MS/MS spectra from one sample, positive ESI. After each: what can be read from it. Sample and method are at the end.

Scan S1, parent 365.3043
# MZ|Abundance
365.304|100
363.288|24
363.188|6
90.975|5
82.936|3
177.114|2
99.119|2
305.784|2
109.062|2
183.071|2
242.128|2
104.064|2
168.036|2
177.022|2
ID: Ion formula probably C23H41O3+. This scan alone may not settle the call. Eluted at 7.5 min.

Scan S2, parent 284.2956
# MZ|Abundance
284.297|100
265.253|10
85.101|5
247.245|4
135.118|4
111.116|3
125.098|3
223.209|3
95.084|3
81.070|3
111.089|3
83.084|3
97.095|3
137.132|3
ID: Ion formula probably C18H38NO+. Eluted at 7.6 min.

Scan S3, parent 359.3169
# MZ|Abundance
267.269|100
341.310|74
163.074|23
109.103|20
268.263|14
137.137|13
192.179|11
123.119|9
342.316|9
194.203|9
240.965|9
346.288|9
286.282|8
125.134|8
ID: Likely formula C21H42O4 ([M+H]+, ion C21H43O4+). Eluted at 7.7 min.

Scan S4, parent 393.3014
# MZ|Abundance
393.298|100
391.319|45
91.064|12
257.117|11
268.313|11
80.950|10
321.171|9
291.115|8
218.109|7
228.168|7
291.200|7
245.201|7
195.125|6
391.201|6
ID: Ion formula probably C24H41O4+. This scan alone may not settle the call. Eluted at 7.7 min.

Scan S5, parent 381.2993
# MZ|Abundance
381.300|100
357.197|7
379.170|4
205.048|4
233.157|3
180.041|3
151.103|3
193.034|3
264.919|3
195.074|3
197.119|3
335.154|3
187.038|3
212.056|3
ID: Ion formula probably C23H41O4+. This scan alone may not settle the call. Eluted at 7.7 min.

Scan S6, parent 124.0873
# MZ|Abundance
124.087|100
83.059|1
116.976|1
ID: Ion formula probably C6H10N3+. Eluted at 7.8 min.
Peaks: 83.059: C4H7N2+ (C2H3N lost); 124.087: C6H10N3+ (precursor)

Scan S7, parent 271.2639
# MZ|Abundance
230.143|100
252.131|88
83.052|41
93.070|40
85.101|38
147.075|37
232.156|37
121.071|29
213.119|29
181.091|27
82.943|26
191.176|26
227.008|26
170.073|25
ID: Composition C17H35O2+; not identified further. This scan alone may not settle the call. Eluted at 7.8 min.

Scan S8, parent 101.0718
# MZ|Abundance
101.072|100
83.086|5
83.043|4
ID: Composition C4H9N2O+; not identified further. This scan alone may not settle the call. Eluted at 7.8 min.

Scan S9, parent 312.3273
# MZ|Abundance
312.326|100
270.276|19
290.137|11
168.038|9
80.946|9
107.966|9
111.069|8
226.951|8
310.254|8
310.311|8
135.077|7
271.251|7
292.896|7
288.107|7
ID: Ion formula probably C20H42NO+. This scan alone may not settle the call. Eluted at 7.9 min.

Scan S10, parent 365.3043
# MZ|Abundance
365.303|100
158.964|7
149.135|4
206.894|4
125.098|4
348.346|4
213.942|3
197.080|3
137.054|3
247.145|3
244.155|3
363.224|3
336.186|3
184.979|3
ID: Ion formula probably C21H42NaO3+. This ion alone may not settle the call. Eluted at 8.0 min.

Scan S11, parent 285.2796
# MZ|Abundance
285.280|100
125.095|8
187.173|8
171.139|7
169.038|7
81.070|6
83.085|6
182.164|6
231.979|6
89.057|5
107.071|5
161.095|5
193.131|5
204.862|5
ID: Likely formula C18H36O2 ([M+H]+, ion C18H37O2+). Eluted at 8.0 min.

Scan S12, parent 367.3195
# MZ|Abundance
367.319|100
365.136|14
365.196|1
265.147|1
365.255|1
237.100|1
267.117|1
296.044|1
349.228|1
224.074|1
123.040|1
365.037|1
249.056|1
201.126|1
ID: Ion formula probably C23H43O3+. This scan alone may not settle the call. Eluted at 8.1 min.

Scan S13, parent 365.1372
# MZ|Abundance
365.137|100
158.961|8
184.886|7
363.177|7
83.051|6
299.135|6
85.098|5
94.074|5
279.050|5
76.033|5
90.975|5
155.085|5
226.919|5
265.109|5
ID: Ion formula probably C20H22NaO5+. This ion alone may not settle the call. Eluted at 8.1 min.

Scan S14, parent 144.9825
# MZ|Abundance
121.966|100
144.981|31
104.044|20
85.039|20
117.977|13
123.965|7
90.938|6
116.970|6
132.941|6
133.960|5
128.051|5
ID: Likely inorganic or metal-containing ion. Eluted at 8.1 min.

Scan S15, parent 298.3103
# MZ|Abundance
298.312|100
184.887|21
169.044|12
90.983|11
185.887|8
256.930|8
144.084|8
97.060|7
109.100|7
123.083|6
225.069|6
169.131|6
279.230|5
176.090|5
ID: Ion formula probably C19H40NO+. This scan alone may not settle the call. Eluted at 8.1 min.

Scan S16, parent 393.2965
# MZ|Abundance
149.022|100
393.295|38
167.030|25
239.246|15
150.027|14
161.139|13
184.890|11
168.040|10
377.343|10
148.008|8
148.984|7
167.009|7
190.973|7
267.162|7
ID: Small ions: 161.139 C6H17N4O+. Formula: undetermined. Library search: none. Eluted at 8.2 min.

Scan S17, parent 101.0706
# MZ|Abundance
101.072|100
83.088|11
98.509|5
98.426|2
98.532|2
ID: Ion formula probably C4H9N2O+. This scan alone may not settle the call. Eluted at 8.3 min.

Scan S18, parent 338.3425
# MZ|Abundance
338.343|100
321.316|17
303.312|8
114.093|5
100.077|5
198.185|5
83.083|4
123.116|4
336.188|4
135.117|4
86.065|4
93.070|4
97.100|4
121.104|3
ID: Probably FA 22:1 amide, C22H43NO, as [M+H]+. Eluted at 8.3 min.

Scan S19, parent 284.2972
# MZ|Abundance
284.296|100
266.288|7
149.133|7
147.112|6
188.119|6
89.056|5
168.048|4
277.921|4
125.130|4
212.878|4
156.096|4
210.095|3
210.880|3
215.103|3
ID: Ion formula probably C18H38NO+. This scan alone may not settle the call. Eluted at 8.3 min.

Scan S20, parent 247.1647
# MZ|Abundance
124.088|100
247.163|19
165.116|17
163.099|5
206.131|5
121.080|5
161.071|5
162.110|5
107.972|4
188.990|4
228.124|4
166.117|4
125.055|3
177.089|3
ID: Ion formula probably C12H19N6+. This scan alone may not settle the call. Eluted at 8.3 min.
Peaks: 124.088: C6H10N3+ (C6H9N3 lost); 163.099: C8H11N4+ (C4H8N2 lost)

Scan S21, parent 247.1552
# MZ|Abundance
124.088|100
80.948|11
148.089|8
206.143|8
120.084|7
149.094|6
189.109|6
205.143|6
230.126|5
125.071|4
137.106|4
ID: Tentative formulas, best first: C13H19N4O+ 0.67; C12H23O5+ 0.32. If right, neutral C13H18N4O, [M+H]+. Assuming C13H19N4O+: fragment formulas: 125.071 C6H9N2O+, 124.088 C6H10N3+. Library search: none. Eluted at 8.4 min.

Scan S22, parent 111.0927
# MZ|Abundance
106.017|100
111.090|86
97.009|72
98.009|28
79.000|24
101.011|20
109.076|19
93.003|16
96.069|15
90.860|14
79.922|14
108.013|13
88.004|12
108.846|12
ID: Ion formula probably C6H11N2+. This scan alone may not settle the call. Much of the strong signal is not assigned to this ion. Eluted at 8.4 min.

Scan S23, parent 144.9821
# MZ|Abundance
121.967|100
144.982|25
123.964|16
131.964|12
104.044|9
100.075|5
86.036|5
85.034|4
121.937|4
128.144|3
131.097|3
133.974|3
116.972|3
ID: Likely inorganic or metal-containing ion. Eluted at 8.4 min.

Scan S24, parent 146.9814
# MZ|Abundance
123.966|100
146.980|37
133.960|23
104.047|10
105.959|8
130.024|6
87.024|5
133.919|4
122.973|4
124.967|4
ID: Likely inorganic or metal-containing ion. Eluted at 8.5 min.

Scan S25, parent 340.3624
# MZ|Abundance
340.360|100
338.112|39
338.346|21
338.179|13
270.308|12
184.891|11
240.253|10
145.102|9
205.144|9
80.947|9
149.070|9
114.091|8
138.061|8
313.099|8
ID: Formula: undetermined. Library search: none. Eluted at 8.5 min.

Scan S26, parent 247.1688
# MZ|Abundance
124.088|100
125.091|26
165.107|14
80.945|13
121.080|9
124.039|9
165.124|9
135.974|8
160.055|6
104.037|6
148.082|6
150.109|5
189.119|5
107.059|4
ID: Composition C12H19N6+; not identified further. This scan alone may not settle the call. Eluted at 8.5 min.
Peaks: 124.088: C6H10N3+ (C6H9N3 lost)

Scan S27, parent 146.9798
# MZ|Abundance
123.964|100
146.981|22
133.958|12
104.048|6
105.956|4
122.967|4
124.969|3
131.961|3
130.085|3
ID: Likely inorganic or metal-containing ion. Eluted at 8.6 min.

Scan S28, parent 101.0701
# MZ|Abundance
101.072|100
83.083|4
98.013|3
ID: Ion formula probably C4H9N2O+. This scan alone may not settle the call. Eluted at 8.7 min.

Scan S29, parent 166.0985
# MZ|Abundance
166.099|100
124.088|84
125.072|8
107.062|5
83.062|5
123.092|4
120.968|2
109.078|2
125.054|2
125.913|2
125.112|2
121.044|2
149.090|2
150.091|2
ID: Neutral losses: C2H2O to 124.088. Small ions: 125.072 C6H9N2O+, 83.062 C4H7N2+. Tentative formulas, best first: C8H12N3O+ 0.14. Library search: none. Eluted at 8.7 min.

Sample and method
Source: Homo sapiens
Instrument: impact
Material: feces
Time: day 6
Clinical group: healthy
Method: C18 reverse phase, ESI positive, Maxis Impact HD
Extract: ethanol-water (9:1)
Study: Malawi Legume Study
MassIVE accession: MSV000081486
